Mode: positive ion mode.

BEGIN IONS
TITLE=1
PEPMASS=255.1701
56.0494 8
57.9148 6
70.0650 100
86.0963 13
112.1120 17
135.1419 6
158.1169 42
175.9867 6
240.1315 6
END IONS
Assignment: Ion C13H23N2O3+, likely [M+H]+ of C13H22N2O3; structure open. Class: Carboxylic acids and derivatives. Estimated probability 0.76. It comes off at 1.6 min. CE 50.
Peak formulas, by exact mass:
- 56.0494 = C3H6N+
- 70.0650 = C4H8N+
- 86.0963 = C5H12N+
- 112.1120 = C7H14N+
- 158.1169 = C8H16NO2+ loss of C5H7NO

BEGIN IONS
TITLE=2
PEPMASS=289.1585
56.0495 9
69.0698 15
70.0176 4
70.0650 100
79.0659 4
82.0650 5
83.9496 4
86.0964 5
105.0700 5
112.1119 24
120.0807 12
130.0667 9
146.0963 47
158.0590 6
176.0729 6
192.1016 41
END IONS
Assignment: Ion C13H25N2O3S+, likely [M+H]+ of C13H24N2O3S; structure open. A better scan would help confirm this. Estimated probability 0.73. The spectrum may be mixed. It comes off at 1.6 min. CE 50.
Peak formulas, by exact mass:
- 56.0495 = C3H6N+
- 69.0698 = C5H9+
- 70.0650 = C4H8N+
- 82.0650 = C5H8N+
- 86.0964 = C5H12N+
- 105.0700 = C8H9+
- 112.1119 = C7H14N+
- 120.0807 = C8H10N+
- 146.0963 = C10H12N+
- 158.0590 = C10H8NO+
- 176.0729 = C7H14NO2S+
- 192.1016 = C11H14NO2+ loss of C2H11NOS

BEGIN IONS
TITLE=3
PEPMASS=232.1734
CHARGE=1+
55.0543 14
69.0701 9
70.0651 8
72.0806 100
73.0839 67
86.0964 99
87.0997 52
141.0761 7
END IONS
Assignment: [M+H]+ of C11H22N2O3; a weak lead is ValylIsoleucine, CCC(C)C(NC(=O)C(N)C(C)C)C(=O)O or something close to it. The selected precursor is its M+1 isotope peak. Estimated probability 0.51. It comes off at 1.6 min. CE 50.

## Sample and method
Organism or sample type: Escherichia coli
Acquired on: Thermo Orbitrap Exploris 240
Strain: clinical isolate
Dose: 4x MIC
Time: 4 h
Material: culture supernatant
Data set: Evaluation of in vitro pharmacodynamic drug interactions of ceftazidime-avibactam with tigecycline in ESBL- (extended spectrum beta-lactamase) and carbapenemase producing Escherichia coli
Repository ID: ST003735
